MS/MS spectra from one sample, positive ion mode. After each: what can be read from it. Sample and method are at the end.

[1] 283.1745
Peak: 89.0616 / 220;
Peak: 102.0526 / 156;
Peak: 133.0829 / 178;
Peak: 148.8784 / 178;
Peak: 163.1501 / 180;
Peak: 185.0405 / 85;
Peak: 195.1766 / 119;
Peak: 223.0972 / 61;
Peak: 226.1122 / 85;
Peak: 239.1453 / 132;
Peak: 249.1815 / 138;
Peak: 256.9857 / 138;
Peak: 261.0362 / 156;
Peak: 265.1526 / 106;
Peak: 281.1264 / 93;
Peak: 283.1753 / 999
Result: Composition C12H27O7+; not identified further. A better scan would help confirm this. Much of the strong signal is not assigned to this ion. Observed at 2.3 min.

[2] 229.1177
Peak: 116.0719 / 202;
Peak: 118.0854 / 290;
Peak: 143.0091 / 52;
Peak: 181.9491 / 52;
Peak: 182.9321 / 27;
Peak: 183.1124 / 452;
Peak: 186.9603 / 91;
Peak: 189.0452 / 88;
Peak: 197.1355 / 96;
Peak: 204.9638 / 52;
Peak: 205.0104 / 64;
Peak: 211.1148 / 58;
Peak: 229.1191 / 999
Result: Tentatively Pyroglutamylvaline, CC(C)C(NC(=O)C1CCC(=O)N1)C(=O)O or a related isomer (C10H16N2O4, [M+H]+). Likely class: Carboxylic acids and derivatives. Estimated probability 0.56. Observed at 1.8 min.
Peaks:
- m/z 118.0854 C5H12NO2+
- m/z 143.0091 C4H3N2O4+
- m/z 183.1124 C9H15N2O2+
- m/z 229.1191 C10H17N2O4+ precursor
Ranked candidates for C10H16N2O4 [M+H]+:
- Pyroglutamylvaline, CC(C)C(NC(=O)C1CCC(=O)N1)C(=O)O 0.56
- none of these 0.44

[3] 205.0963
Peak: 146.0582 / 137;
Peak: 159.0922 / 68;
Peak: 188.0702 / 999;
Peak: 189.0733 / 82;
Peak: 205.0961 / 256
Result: Tentatively Tryptophan, NC(Cc1c[nH]c2ccccc12)C(=O)O (C11H12N2O2, [M+H]+). A better scan would help confirm this. Estimated probability 0.70. Observed at 1.8 min.
Peaks:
- m/z 159.0922 C10H11N2+
- m/z 188.0702 C11H10NO2+
- m/z 205.0961 C11H13N2O2+ precursor
Ranked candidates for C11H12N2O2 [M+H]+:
- Tryptophan, NC(Cc1c[nH]c2ccccc12)C(=O)O 0.70
- none of these 0.30

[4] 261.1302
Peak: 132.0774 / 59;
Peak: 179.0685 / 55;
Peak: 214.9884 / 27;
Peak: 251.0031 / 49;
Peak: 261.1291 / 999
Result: [M+Na]+ of C10H22O6, probably pentaethylene glycol, OCCOCCOCCOCCOCCO. Another ion of the same compound would help confirm this. Estimated probability 0.76. Observed at 2.1 min.

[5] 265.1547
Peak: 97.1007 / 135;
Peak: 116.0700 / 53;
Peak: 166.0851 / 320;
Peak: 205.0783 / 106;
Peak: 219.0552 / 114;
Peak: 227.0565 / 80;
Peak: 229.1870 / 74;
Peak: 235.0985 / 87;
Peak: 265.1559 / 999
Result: Ion formula probably C14H21N2O3+. Estimated probability 0.72. Observed at 2.4 min.
Peaks:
- m/z 97.1007 C7H13+
- m/z 116.0700 C5H10NO2+
- m/z 166.0851 C9H12NO2+
- m/z 265.1559 C14H21N2O3+ precursor

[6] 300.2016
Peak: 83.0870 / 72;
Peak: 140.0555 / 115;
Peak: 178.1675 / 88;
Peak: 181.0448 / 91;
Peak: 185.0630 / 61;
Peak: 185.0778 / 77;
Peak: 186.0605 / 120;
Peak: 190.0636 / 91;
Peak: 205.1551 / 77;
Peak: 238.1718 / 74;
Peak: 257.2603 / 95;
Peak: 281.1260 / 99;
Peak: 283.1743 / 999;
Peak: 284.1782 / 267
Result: [M+NH4]+ of C12H26O7, probably Hexaethylene glycol, OCCOCCOCCOCCOCCOCCO. Likely class: Organooxygen compounds. A better scan would help confirm this. Estimated probability 0.89. Observed at 2.3 min.
Peaks:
- m/z 186.0605 C4H12NO7+
- m/z 283.1743 C12H27O7+
Ranked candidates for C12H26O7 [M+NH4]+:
- Hexaethylene glycol, OCCOCCOCCOCCOCCOCCO 0.89
- none of these 0.11

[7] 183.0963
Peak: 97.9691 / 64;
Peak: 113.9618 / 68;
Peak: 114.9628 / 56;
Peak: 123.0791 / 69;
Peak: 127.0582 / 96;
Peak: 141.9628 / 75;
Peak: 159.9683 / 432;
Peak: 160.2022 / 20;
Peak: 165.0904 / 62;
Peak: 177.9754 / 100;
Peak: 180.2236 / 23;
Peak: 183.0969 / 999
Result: Likely inorganic or metal-containing ion. Estimated probability 0.80. Observed at 1.8 min.

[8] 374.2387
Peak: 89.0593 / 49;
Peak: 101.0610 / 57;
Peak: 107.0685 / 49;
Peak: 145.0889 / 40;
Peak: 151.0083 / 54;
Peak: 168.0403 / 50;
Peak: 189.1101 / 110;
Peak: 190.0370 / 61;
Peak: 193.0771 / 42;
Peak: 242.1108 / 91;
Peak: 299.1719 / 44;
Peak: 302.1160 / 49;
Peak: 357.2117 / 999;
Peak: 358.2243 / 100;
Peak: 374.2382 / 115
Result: Likely formula C15H32O9 ([M+NH4]+, ion C15H36NO9+). Likely class: Glycerolipids. A better scan would help confirm this. Estimated probability 0.91. Observed at 2.4 min.
Peaks:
- m/z 89.0593 C4H9O2+
- m/z 357.2117 C15H33O9+
- m/z 374.2382 C15H36NO9+ precursor
Ranked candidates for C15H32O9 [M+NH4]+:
- OCCOCCOCCOCCOCC(O)COCCOCCO (in silico) 0.05
- 1,3-bis[2-[2-(2-hydroxyethoxy)ethoxy]ethoxy]propan-2-ol, OCCOCCOCCOCC(O)COCCOCCOCCO 0.05
- OCCOCCOCCOCCOCCOCC(O)COCCO (in silico) 0.03
- none of these 0.87

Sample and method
Species: Homo sapiens
Instrument: maXis
Preparation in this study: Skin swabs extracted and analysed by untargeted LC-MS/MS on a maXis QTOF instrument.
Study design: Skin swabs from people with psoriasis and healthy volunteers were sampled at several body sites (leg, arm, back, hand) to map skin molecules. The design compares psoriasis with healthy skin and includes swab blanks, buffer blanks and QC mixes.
Material: skin swab
Clinical group: psoriasis
Data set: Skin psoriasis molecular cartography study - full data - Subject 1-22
Keywords: Skin, Psoriasis
